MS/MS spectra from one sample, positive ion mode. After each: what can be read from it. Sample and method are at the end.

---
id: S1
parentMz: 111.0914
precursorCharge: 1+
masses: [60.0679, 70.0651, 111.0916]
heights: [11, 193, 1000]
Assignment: The ion is C6H11N2+. A better scan would help confirm this. Confidence 0.97. Elutes at 14.6 min. CE 50.

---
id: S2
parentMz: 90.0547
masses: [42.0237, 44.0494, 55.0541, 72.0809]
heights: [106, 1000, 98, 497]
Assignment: Mass differences fit CH2O2 to 44.0494. Ion C3H8NO2+, likely [M+H]+ of C3H7NO2; structure open. Confidence 0.86. Elutes at 14.6 min. CE 50.
Structure candidates for C3H7NO2 [M+H]+, most likely first: Sarcosine, CNCC(=O)O, p=0.34; beta-Alanine, NCCC(=O)O, p=0.04; other, p=0.62

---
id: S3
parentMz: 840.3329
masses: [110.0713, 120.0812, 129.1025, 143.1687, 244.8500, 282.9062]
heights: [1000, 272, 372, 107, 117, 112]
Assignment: Fragments with one fitting formula: 129.1025 C6H13N2O+, 110.0713 C5H8N3+. No formula scored well. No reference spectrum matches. Elutes at 14.6 min. CE 50.

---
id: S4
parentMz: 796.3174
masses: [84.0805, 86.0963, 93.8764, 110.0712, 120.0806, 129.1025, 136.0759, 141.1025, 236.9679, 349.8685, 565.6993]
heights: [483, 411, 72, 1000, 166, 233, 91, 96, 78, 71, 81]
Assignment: Fragments with one fitting formula: 129.1025 C6H13N2O+, 120.0806 C8H10N+, 110.0712 C5H8N3+, 86.0963 C5H12N+, 84.0805 C5H10N+. No formula scored well. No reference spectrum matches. The spectrum may be mixed. Elutes at 14.6 min. CE 50.

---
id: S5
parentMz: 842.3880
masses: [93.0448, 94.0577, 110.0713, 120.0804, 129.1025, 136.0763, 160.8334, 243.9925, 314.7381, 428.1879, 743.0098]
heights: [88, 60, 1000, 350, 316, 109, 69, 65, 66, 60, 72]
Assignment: Fragments with one fitting formula: 129.1025 C6H13N2O+, 120.0804 C8H10N+, 110.0713 C5H8N3+, 93.0448 C5H5N2+. No formula scored well. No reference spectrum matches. The spectrum may be mixed. Elutes at 14.6 min. CE 50.

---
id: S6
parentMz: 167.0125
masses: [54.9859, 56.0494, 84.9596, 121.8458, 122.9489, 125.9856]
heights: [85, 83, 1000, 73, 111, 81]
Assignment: Likely inorganic or metal-containing ion. Confidence 0.65. Elutes at 14.6 min. CE 50.

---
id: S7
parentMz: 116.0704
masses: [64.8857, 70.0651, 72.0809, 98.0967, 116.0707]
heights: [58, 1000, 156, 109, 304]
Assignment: Mass differences fit CO2 to 72.0809, CH2O2 to 70.0651. Main product ions: 72.0809 C4H10N+, 70.0651 C4H8N+. Ion C5H10NO2+, likely [M+H]+ of C5H9NO2; structure open. Class: Carboxylic acids and derivatives. Confidence 0.85. Elutes at 14.6 min. CE 50.
Structure candidates for C5H9NO2 [M+H]+, most likely first: Proline, O=C(O)C1CCCN1, p=0.37; Allylglycine, C=CCC(N)C(=O)O, p=0.03; other, p=0.60

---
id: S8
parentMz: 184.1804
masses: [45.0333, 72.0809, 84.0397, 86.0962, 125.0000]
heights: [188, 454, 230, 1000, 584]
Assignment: Tentative composition C10H22N3+. Confidence 0.58. The spectrum may be mixed. Elutes at 14.6 min. CE 50.

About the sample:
Source: Homo sapiens (uninfected)
Instrument: Thermo Orbitrap Exploris 240
Sample metadata: material: red blood cells; dose: 41 µM; health: uninfected; time: 12 h; chromatography: HILIC; Atlantis Premier BEH Z-HILIC (100 x 2.1mm, 1.7um)
Project: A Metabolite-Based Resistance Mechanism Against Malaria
